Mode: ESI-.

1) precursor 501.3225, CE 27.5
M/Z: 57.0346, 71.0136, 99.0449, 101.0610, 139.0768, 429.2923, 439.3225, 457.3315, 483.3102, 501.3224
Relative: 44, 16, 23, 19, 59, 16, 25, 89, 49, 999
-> Ion formula C30H45O6-; adduct and structure open.

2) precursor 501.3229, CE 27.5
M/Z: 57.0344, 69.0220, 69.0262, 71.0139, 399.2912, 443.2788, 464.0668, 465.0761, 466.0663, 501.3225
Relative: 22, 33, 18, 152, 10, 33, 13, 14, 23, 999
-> Best ion formula, uncertain: C30H45O6-. The call may need more than this one scan.
Annotated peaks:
- 57.0344 = C3H5O-
- 71.0139 = C3H3O2-
- 399.2912 = C26H39O3-
- 501.3225 = C30H45O6- (precursor)

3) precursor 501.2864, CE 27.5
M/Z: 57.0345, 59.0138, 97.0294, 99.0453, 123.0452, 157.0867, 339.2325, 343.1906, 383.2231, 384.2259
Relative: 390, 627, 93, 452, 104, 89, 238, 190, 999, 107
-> C29H41O7-; most likely C29H42O7 as [M-H]-. No structure assigned.
Annotated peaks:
- 57.0345 = C3H5O-
- 59.0138 = C2H3O2-
- 97.0294 = C5H5O2-
- 99.0453 = C5H7O2-
- 123.0452 = C7H7O2-
- 157.0867 = C8H13O3-
- 339.2325 = C23H31O2-
- 383.2231 = C24H31O4-

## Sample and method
Species named by the depositors: Schisandra chinensis
Acquired on: Q Exactive
Title: Reference metabolome of Schisandra chinensis, several tissues, redundant spectra removed
